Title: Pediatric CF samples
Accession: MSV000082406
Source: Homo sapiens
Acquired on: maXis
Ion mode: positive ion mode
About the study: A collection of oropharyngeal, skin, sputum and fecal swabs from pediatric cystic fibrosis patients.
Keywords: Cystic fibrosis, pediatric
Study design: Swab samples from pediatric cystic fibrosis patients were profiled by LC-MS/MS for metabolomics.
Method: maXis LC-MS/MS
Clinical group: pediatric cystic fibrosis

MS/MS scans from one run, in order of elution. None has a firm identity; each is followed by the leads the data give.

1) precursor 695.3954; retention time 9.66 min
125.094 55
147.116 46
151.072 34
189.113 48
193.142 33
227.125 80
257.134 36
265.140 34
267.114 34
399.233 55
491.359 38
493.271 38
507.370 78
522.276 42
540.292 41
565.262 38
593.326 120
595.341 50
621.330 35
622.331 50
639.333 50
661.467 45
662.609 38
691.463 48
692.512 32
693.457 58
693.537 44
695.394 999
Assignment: Losses from the precursor: C4H8 to 639.333. Small ions: 147.116 C11H15+.

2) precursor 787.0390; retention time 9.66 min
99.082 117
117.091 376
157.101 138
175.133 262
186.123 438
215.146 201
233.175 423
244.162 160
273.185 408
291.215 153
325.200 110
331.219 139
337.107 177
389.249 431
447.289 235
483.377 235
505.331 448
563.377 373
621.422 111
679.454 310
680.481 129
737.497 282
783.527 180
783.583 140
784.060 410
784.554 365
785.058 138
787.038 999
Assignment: Small ions: 157.101 C12H13+, 117.091 C6H13O2+.

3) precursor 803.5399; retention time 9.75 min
150.059 57
152.074 64
155.146 57
183.138 50 C11H19O2+
234.121 61
237.059 49 C8H13O8+
259.147 52 C20H19+
283.261 210
299.197 52 C18H28NaO2+
301.142 53 C18H21O4+
331.217 53
337.108 60
360.963 54
361.003 48
390.255 54
398.220 52
413.195 52 C24H29O6+
413.265 999 C24H38NaO4+
414.269 112
418.322 50
489.358 76 C30H49O5+
491.120 51
606.524 49
746.384 53
800.576 103
800.656 50
801.547 116
801.650 58
Assignment: Best ion formula, uncertain: C48H76NaO8+.

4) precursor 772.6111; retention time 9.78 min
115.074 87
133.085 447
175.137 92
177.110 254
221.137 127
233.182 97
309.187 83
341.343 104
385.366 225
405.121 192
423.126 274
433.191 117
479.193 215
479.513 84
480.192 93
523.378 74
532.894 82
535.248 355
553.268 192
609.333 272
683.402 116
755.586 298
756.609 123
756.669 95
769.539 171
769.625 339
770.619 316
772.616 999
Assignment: Likely formula C40H82O12 ([M+NH4]+, ion C40H86NO12+).

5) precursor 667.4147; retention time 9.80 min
177.125 47 C10H18NaO+
203.068 40
325.200 48 C18H29O5+
365.130 96
599.428 999
600.430 274
621.407 175
622.412 55
665.387 48
665.421 54
665.494 145
Assignment: Best ion formula, uncertain: C38H60NaO8+. A better scan would help confirm this.

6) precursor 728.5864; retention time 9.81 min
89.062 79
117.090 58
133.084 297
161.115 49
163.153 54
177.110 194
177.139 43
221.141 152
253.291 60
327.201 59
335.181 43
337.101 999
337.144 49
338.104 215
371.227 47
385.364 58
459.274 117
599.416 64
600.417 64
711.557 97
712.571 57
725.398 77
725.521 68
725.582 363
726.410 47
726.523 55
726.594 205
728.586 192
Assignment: Likely formula C38H78O11 ([M+NH4]+, ion C38H82NO11+).

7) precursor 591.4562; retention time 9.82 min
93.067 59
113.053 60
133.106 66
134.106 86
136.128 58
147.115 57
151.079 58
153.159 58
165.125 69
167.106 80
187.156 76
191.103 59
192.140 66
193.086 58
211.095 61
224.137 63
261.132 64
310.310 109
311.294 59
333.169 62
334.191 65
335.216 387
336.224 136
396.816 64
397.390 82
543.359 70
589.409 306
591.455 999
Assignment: Best ion formula, uncertain: C34H64NaO6+. A better scan would help confirm this.

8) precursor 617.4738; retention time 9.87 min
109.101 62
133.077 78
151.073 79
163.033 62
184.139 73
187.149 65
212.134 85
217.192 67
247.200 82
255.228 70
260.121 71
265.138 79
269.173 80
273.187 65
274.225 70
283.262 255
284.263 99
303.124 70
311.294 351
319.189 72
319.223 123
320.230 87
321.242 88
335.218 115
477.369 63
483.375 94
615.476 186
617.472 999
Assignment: Best ion formula, uncertain: C36H66NaO6+. A better scan would help confirm this.

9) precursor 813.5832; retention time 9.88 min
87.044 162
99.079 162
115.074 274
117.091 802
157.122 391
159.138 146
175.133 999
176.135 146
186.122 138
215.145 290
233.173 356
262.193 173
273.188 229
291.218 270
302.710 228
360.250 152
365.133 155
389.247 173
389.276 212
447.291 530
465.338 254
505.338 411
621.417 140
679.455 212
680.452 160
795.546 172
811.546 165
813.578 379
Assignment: Small ions: 159.138 C9H19O2+, 117.091 C6H13O2+, 87.044 C4H7O2+.

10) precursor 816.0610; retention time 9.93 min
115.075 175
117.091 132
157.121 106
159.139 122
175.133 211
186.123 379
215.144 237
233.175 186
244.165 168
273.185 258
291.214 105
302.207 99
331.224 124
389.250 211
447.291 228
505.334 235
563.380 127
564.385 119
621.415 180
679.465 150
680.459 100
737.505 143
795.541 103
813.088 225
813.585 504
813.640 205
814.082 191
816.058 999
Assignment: Small ions: 117.091 C6H13O2+, 115.075 C6H11O2+.

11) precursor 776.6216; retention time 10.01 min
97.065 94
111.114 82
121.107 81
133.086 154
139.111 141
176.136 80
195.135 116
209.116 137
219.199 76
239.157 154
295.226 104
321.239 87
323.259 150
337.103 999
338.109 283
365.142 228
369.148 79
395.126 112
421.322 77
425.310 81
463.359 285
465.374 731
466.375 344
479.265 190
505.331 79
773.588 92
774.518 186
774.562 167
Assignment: Small ions: 139.111 C9H15O+, 133.086 C6H13O3+, 97.065 C6H9O+.

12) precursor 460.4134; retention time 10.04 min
81.070 187 C6H9+
93.070 659 C7H9+
95.087 361
97.064 146 C6H9O+
105.070 237 C8H9+
107.086 963 C8H11+
109.103 487
110.105 155
111.118 144
119.087 291
121.102 417
123.116 304 C9H15+
131.088 188
133.101 572 C10H13+
135.116 999 C10H15+
147.116 447 C11H15+
149.132 751 C11H17+
153.126 206 C10H17O+
159.116 203 C12H15+
161.133 319
173.132 161 C13H17+
175.149 343
177.161 281
187.152 223
189.165 312
191.179 196 C14H23+
203.186 220
215.180 179
Assignment: Likely formula C30H50O2 ([M+NH4]+, ion C30H54NO2+). Class: Prenol lipids. A better scan would help confirm this.

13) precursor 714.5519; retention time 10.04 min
145.106 48
149.133 66 C11H17+
233.227 51 C17H29+
250.251 92
262.252 999 C18H32N+
263.253 117
272.260 99
280.262 169 C18H34NO+
365.138 47
397.220 42
504.478 61 C33H62NO2+
516.481 180
517.481 138 C31H65O5+ (loss of C9H11NO4)
518.498 112
534.483 195
535.491 56
696.519 43
711.538 80
Assignment: Tentatively the lipid HexCer 34:2;O3 (C40H75NO9, [M+H]+).

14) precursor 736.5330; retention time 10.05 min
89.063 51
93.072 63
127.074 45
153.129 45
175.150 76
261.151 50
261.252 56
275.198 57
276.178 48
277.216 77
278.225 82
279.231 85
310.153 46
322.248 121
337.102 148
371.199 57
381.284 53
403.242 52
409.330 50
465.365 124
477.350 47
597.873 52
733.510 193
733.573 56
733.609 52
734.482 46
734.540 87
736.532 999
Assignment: Best ion formula, uncertain: C40H75NNaO9+. This ion alone may not settle the call.

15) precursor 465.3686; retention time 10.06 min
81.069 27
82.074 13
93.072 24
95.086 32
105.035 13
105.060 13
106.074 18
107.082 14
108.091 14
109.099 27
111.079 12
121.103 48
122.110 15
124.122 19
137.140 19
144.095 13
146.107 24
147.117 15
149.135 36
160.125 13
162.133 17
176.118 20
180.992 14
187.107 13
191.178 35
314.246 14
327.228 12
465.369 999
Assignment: Best ion formula, uncertain: C30H50NaO2+. This ion alone may not settle the call.

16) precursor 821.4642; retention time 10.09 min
117.089 38
199.141 37
233.174 66 C12H25O4+
309.023 69 C13H9O9+
322.201 38
325.271 39
327.197 56
337.016 43 C12H10NaO10+
353.016 37
355.028 699
356.033 99
357.033 89
358.035 40
373.038 52
411.093 133 C18H19O11+
412.091 67
429.107 49
467.158 57
481.359 39
485.176 51
541.228 57 C26H37O12+
597.295 59
747.395 34
765.396 42
767.415 97 C38H64NaO14+ (loss of C4H6)
818.617 42
819.575 74
821.466 999 precursor
Assignment: Best ion formula, uncertain: C42H70NaO14+. A better scan would help confirm this.

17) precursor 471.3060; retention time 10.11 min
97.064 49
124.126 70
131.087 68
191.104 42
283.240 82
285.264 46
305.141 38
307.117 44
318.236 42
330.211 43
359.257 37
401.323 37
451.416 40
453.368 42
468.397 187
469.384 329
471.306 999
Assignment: The ion is C27H44NaO5+. This ion alone may not settle the call.

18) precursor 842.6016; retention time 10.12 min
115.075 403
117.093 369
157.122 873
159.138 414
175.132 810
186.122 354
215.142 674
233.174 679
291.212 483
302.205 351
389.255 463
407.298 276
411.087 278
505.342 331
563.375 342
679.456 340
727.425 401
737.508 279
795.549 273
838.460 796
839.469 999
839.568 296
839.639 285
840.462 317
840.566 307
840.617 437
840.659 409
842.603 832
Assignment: Small ions: 159.138 C9H19O2+, 157.122 C9H17O2+, 115.075 C6H11O2+.

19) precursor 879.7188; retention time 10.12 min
143.104 51
228.235 59
233.178 50
239.149 59
263.203 58
269.198 57
291.224 97
309.278 455 C20H37O2+
310.279 103
315.287 56
337.237 66 C20H33O4+
365.279 71 C24H38NaO+
451.352 999 C29H48NaO2+
452.360 183 C29H49NaO2+•
453.347 64
464.390 55
467.379 125
469.363 556 C29H50NaO3+
470.364 200
471.306 82
505.328 60
621.423 62
808.611 65
876.714 72
877.511 71
877.542 74
877.676 67
879.727 101 precursor
Assignment: Best ion formula, uncertain: C58H96NaO4+. A better scan would help confirm this.
